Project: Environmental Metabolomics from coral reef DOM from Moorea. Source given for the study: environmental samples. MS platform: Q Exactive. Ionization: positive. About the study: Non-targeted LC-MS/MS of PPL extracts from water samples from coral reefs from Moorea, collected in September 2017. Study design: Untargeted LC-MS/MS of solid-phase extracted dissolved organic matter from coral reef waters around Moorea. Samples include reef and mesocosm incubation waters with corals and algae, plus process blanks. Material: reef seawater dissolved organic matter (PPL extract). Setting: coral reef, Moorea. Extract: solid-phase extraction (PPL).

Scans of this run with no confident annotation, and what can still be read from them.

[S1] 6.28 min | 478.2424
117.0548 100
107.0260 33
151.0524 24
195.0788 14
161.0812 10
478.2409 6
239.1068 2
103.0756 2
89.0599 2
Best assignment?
Tentatively COC(=O)COCCOCCOCCOCCOCCOCCOCCOCCCl (C19H37ClO10, [M+NH4]+). Class: Carboxylic acids and derivatives.
Possible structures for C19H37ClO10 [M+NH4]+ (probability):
- 0.65 COC(=O)COCCOCCOCCOCCOCCOCCOCCOCCCl
- 0.35 something else
Peak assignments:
- 107.0260 C4H8ClO+
- 117.0548 C5H9O3+
- 151.0524 C6H12ClO2+
- 161.0812 C7H13O4+
- 195.0788 C8H16ClO3+
- 478.2409 precursor

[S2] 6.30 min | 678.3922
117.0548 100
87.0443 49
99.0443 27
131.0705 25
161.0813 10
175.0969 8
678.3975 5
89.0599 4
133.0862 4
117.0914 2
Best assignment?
Tentatively COC(=O)CCOCCOCCOCCOCCOCCOCCOCCOCCOCCOCCOCCOCC(=O)OC or a related isomer (C29H56O16, [M+NH4]+). Class: Carboxylic acids and derivatives.
Possible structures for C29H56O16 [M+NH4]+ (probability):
- 0.37 COC(=O)CCOCCOCCOCCOCCOCCOCCOCCOCCOCCOCCOCCOCC(=O)OC
- 0.25 COC(=O)CCOCCOCCOCCOCCOCCOCCOCCOCCOCCOCCOCCOCCC(=O)O
- 0.07 CC(=O)OCCOCCOCCOCCOCCOCCOCCOCCOCCOCCOCCOCCOCCC(=O)O
- 0.04 COC(=O)COCCOCCOCCOCCOCCOCCOCCOCCOCCOCCOCCOCCOC(C)=O
- 0.27 something else
Peak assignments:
- 87.0443 C4H7O2+
- 89.0599 C4H9O2+
- 99.0443 C5H7O2+
- 117.0548 C5H9O3+
- 131.0705 C6H11O3+
- 161.0813 C7H13O4+
- 175.0969 C8H15O4+
- 678.3975 precursor

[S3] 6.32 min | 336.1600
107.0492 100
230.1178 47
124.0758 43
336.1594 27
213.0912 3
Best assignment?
Tentatively 2-[[bis[(2-hydroxyphenyl)methyl]amino]methyl]phenol, Oc1ccccc1CN(Cc1ccccc1O)Cc1ccccc1O or a related isomer (C21H21NO3, [M+H]+).
Possible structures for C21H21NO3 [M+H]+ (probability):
- 0.29 2-[[bis[(2-hydroxyphenyl)methyl]amino]methyl]phenol, Oc1ccccc1CN(Cc1ccccc1O)Cc1ccccc1O
- 0.71 something else
Peak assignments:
- 107.0492 C7H7O+
- 124.0758 C7H10NO+
- 230.1178 C14H16NO2+
- 336.1594 precursor

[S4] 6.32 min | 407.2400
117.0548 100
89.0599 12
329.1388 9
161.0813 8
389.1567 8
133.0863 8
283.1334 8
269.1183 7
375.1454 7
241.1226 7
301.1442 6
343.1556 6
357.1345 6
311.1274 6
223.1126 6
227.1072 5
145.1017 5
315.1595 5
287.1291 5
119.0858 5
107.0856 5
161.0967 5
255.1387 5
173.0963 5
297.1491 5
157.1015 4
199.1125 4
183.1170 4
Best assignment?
Low-mass fragments fit 161.0813 C7H13O4+, 145.1017 C11H13+, 133.0863 C6H13O3+, 117.0548 C5H9O3+, 89.0599 C4H9O2+.

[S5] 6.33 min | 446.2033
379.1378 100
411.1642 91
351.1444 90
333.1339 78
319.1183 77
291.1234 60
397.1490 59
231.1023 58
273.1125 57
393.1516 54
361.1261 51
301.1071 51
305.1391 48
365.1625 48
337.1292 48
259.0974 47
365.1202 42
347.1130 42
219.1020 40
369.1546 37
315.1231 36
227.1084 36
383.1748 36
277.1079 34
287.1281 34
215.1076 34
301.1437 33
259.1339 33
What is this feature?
Ion C20H32NO10+, likely [M+NH4]+ of C20H28O10; structure open.
Peak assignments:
- 215.1076 C14H15O2+
- 219.1020 C13H15O3+
- 231.1023 C14H15O3+
- 287.1281 C17H19O4+
- 301.1071 C17H17O5+
- 301.1437 C18H21O4+
- 305.1391 C17H21O5+
- 315.1231 C18H19O5+
- 319.1183 C17H19O6+
- 333.1339 C18H21O6+
- 337.1292 C17H21O7+
- 347.1130 C18H19O7+ (loss of C2H13NO3)
- 351.1444 C18H23O7+ (loss of C2H9NO3)
- 369.1546 C18H25O8+ (loss of C2H7NO2)
- 397.1490 C19H25O9+ (loss of CH7NO)
- 411.1642 C20H27O9+ (loss of H2O + NH3)

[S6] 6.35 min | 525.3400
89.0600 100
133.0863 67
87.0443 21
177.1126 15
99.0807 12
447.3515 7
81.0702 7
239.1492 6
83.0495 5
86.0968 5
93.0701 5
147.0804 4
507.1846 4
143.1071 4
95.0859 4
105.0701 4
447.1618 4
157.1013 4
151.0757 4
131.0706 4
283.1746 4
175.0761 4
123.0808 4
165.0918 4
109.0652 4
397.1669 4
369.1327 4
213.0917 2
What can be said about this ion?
Low-mass fragments fit 133.0863 C6H13O3+, 99.0807 C6H11O+, 89.0600 C4H9O2+, 87.0443 C4H7O2+, 86.0968 C5H12N+, 83.0495 C5H7O+, 81.0702 C6H9+. Commonly read as 133.0863 (polyethylene glycol unit), 89.0600 (polyethylene glycol unit), though other structures fit. Ranked ion formulas (unconfirmed): C24H49N2O10+ 0.20; C27H50NaO8+ 0.12.

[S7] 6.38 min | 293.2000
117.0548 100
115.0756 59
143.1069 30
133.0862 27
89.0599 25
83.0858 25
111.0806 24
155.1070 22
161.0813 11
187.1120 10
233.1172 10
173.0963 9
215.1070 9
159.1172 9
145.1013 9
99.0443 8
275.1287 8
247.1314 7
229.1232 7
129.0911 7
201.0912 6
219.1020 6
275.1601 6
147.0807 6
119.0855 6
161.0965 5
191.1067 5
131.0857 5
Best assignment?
Low-mass fragments fit 159.1172 C12H15+, 145.1013 C11H13+, 143.1069 C8H15O2+, 129.0911 C7H13O2+, 119.0855 C9H11+, 115.0756 C6H11O2+, 89.0599 C4H9O2+, 83.0858 C6H11+. Commonly read as 89.0599 (polyethylene glycol unit), though other structures fit.

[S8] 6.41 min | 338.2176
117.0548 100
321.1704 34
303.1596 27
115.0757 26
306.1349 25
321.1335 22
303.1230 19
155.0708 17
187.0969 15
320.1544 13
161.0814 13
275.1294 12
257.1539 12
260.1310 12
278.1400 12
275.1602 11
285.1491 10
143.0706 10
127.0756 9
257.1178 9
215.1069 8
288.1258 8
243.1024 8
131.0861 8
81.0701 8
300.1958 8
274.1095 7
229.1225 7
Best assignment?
Tentative composition C15H32NO7+. This spectrum alone may not be enough to confirm it.

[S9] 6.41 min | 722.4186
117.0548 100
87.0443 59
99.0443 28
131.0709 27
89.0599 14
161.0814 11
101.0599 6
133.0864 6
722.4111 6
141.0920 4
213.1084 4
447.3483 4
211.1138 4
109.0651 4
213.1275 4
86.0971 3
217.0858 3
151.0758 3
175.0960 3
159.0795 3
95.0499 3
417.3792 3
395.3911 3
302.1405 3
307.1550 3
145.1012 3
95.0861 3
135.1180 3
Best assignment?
Tentatively COC(=O)CCOCCOCCOCCOCCOCCOCCOCCOCCOCCOCCOCCOCCOCC(=O)OC or a related isomer (C31H60O17, [M+NH4]+). Class: Carboxylic acids and derivatives.
Possible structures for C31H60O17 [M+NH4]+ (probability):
- 0.28 COC(=O)CCOCCOCCOCCOCCOCCOCCOCCOCCOCCOCCOCCOCCOCC(=O)OC
- 0.22 COC(=O)CCOCCOCCOCCOCCOCCOCCOCCOCCOCCOCCOCCOCCOCCC(=O)O
- 0.50 something else
Peak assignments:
- 87.0443 C4H7O2+
- 89.0599 C4H9O2+
- 99.0443 C5H7O2+
- 101.0599 C5H9O2+
- 117.0548 C5H9O3+
- 131.0709 C6H11O3+
- 133.0864 C6H13O3+
- 161.0814 C7H13O4+
- 722.4111 precursor

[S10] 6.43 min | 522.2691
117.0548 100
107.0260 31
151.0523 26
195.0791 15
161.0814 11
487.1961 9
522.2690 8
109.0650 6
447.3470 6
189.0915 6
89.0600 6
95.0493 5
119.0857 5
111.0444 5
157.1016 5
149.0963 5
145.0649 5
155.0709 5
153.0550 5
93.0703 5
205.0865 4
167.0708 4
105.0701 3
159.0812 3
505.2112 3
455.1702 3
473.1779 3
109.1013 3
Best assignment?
Low-mass fragments fit 161.0814 C7H13O4+, 119.0857 C9H11+, 117.0548 C5H9O3+, 111.0444 C6H7O2+, 109.0650 C7H9O+, 95.0493 C6H7O+, 89.0600 C4H9O2+.

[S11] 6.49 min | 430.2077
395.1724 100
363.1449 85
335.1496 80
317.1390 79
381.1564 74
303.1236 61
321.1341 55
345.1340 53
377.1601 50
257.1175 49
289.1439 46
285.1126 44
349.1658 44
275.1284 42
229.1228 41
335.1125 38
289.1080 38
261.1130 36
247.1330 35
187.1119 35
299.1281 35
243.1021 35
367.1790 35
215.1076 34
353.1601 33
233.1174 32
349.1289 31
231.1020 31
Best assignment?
The ion is C20H32NO9+.
Peak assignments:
- 187.1119 C13H15O+
- 215.1076 C14H15O2+
- 229.1228 C15H17O2+
- 231.1020 C14H15O3+
- 233.1174 C14H17O3+
- 247.1330 C15H19O3+
- 285.1126 C17H17O4+
- 289.1439 C17H21O4+
- 299.1281 C18H19O4+
- 303.1236 C17H19O5+
- 317.1390 C18H21O5+
- 321.1341 C17H21O6+
- 335.1125 C17H19O7+ (loss of C3H13NO2)
- 335.1496 C18H23O6+ (loss of C2H9NO3)
- 345.1340 C19H21O6+ (loss of CH11NO3)
- 349.1289 C18H21O7+ (loss of C2H11NO2)
- 349.1658 C19H25O6+ (loss of CH7NO3)
- 353.1601 C18H25O7+ (loss of C2H7NO2)
- 363.1449 C19H23O7+ (loss of CH9NO2)
- 377.1601 C20H25O7+ (loss of 2 H2O + NH3)

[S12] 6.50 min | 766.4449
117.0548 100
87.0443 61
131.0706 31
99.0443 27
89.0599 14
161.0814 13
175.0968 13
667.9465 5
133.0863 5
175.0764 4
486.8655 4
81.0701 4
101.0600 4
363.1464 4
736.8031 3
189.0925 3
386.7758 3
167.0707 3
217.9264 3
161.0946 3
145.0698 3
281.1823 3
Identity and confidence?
Low-mass fragments fit 161.0814 C7H13O4+, 131.0706 C6H11O3+, 117.0548 C5H9O3+, 99.0443 C5H7O2+, 89.0599 C4H9O2+, 87.0443 C4H7O2+.

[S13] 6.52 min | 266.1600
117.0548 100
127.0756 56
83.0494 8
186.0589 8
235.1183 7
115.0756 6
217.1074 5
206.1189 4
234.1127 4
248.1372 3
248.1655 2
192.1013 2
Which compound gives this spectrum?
Tentative composition C11H24NO6+.
Peak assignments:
- 83.0494 C5H7O+
- 115.0756 C6H11O2+
- 117.0548 C5H9O3+
- 127.0756 C7H11O2+
- 217.1074 C10H17O5+ (loss of CH7NO)
- 235.1183 C10H19O6+ (loss of CH5N)

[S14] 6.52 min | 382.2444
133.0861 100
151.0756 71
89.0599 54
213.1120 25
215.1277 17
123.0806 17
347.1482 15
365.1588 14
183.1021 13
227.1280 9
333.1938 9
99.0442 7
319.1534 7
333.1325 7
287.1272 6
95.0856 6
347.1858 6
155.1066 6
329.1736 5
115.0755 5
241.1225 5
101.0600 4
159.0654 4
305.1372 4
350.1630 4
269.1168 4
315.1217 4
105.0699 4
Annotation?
Tentative composition C17H36NO8+. Another ion of the same compound would help confirm this.
Peak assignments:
- 89.0599 C4H9O2+
- 95.0856 C7H11+
- 99.0442 C5H7O2+
- 101.0600 C5H9O2+
- 115.0755 C6H11O2+
- 123.0806 C8H11O+
- 133.0861 C6H13O3+
- 151.0756 C9H11O2+
- 155.1066 C9H15O2+
- 159.0654 C7H11O4+
- 183.1021 C10H15O3+

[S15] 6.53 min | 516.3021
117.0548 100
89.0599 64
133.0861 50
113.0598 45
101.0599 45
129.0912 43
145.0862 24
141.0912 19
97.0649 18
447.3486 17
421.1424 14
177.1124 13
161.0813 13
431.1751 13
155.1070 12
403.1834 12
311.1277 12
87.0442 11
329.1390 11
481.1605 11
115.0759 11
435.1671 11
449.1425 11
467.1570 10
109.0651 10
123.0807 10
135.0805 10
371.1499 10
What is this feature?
Tentative composition C22H46NO12+. This spectrum alone may not be enough to confirm it.
Peak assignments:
- 87.0442 C4H7O2+
- 89.0599 C4H9O2+
- 97.0649 C6H9O+
- 101.0599 C5H9O2+
- 109.0651 C7H9O+
- 113.0598 C6H9O2+
- 115.0759 C6H11O2+
- 117.0548 C5H9O3+
- 123.0807 C8H11O+
- 129.0912 C7H13O2+
- 133.0861 C6H13O3+
- 135.0805 C9H11O+
- 141.0912 C8H13O2+
- 145.0862 C7H13O3+
- 155.1070 C9H15O2+
- 161.0813 C7H13O4+
- 177.1124 C8H17O4+

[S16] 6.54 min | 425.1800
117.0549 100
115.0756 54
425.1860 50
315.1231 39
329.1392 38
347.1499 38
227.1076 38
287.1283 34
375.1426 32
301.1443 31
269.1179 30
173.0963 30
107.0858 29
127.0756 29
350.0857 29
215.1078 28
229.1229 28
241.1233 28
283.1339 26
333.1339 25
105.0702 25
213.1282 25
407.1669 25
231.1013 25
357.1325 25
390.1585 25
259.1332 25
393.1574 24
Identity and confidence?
Tentative composition C21H29O9+. Another ion of the same compound would help confirm this.
Peak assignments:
- 105.0702 C8H9+
- 107.0858 C8H11+
- 115.0756 C6H11O2+
- 117.0549 C5H9O3+
- 127.0756 C7H11O2+
- 173.0963 C12H13O+
- 213.1282 C15H17O+
- 215.1078 C14H15O2+
- 227.1076 C15H15O2+
- 229.1229 C15H17O2+
- 231.1013 C14H15O3+
- 241.1233 C16H17O2+
- 259.1332 C16H19O3+
- 283.1339 C18H19O3+
- 287.1283 C17H19O4+
- 301.1443 C18H21O4+
- 315.1231 C18H19O5+
- 329.1392 C19H21O5+ (loss of C2H8O4)
- 333.1339 C18H21O6+ (loss of C3H8O3)
- 347.1499 C19H23O6+ (loss of C2H6O3)
- 425.1860 precursor

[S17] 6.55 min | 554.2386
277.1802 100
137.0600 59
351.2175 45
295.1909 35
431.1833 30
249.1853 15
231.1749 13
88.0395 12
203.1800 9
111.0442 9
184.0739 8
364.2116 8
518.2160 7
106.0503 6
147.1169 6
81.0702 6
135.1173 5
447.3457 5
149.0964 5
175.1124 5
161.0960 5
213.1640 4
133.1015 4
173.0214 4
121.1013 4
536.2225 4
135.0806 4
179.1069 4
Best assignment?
Low-mass fragments fit 147.1169 C11H15+, 137.0600 C8H9O2+, 135.1173 C10H15+, 111.0442 C6H7O2+, 106.0503 C3H8NO3+, 88.0395 C3H6NO2+, 81.0702 C6H9+.

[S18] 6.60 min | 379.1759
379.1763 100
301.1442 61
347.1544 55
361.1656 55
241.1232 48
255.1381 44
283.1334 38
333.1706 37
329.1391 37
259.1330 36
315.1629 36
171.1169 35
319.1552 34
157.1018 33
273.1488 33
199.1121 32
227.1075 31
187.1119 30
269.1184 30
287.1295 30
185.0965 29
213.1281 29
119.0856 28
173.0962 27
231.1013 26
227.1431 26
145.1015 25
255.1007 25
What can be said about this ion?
Ion C20H27O7+, likely [M+H]+ of C20H26O7; structure open.
Peak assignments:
- 119.0856 C9H11+
- 145.1015 C11H13+
- 157.1018 C12H13+
- 171.1169 C13H15+
- 173.0962 C12H13O+
- 185.0965 C13H13O+
- 187.1119 C13H15O+
- 199.1121 C14H15O+
- 213.1281 C15H17O+
- 227.1075 C15H15O2+
- 227.1431 C16H19O+
- 231.1013 C14H15O3+
- 241.1232 C16H17O2+
- 255.1381 C17H19O2+
- 259.1330 C16H19O3+
- 269.1184 C17H17O3+
- 273.1488 C17H21O3+
- 283.1334 C18H19O3+ (loss of C2H8O4)
- 301.1442 C18H21O4+ (loss of C2H6O3)
- 319.1552 C18H23O5+ (loss of C2H4O2)
- 329.1391 C19H21O5+ (loss of CH6O2)
- 333.1706 C19H25O5+ (loss of CH2O2)
- 361.1656 C20H25O6+ (loss of H2O)
- 379.1763 precursor

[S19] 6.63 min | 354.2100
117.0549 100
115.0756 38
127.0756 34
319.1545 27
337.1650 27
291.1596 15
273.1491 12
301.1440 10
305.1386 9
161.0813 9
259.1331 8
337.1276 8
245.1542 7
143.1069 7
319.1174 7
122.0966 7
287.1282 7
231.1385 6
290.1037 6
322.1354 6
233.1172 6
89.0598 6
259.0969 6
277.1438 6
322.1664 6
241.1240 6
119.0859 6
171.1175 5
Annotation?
Low-mass fragments fit 143.1069 C8H15O2+, 127.0756 C7H11O2+, 122.0966 C8H12N+, 119.0859 C9H11+, 117.0549 C5H9O3+, 115.0756 C6H11O2+, 89.0598 C4H9O2+. Ranked ion formulas (unconfirmed): C19H32NO3S+ 0.20.
